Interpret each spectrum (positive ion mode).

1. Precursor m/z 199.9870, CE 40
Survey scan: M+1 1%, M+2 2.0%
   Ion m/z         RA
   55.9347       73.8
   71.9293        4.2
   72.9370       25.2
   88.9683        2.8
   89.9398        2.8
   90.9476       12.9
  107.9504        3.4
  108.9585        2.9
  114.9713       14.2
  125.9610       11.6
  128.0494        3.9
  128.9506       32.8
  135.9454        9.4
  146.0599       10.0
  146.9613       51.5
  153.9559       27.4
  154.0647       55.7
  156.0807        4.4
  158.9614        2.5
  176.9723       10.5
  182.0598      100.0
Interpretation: Likely inorganic or metal-containing ion. Elutes at 9.6 min.

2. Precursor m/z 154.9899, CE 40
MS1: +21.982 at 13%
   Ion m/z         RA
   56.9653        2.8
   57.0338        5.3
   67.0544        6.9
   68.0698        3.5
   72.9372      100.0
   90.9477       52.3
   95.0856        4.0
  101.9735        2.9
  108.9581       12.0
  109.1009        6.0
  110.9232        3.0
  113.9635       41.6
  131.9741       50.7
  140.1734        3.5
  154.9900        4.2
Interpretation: Likely inorganic or metal-containing ion. Elutes at 9.6 min.

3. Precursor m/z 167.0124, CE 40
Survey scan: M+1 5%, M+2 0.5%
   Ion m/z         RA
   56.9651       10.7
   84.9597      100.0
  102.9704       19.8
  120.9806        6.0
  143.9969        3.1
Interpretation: Likely inorganic or metal-containing ion. Elutes at 9.5 min.

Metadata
Species: Canis lupus familiaris
Instrument: Thermo Q Exactive Orbitrap
This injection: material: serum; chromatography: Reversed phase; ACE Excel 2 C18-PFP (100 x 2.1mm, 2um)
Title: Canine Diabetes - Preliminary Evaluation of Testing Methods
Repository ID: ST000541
